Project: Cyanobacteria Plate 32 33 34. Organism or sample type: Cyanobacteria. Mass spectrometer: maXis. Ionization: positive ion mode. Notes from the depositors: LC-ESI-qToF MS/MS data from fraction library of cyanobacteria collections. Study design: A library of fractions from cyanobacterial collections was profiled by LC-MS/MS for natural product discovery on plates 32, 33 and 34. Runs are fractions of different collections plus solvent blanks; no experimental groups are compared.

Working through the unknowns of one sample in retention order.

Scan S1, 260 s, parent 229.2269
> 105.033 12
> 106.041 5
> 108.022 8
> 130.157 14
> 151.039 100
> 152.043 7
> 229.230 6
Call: The ion is C13H29N2O+. This scan alone may not settle the call. Some main peaks are unassigned, so the spectrum may be mixed.

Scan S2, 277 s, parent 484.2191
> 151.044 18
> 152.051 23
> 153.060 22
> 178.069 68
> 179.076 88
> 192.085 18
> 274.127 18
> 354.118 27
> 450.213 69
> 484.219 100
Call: Ranked ion formulas (unconfirmed): C24H38NO5S2+ 0.15.

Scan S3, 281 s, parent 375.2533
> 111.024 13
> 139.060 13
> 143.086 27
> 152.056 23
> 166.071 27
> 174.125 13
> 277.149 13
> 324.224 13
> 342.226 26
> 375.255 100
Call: Tentative composition C21H36NaO4+. Another ion of the same compound would help confirm this.
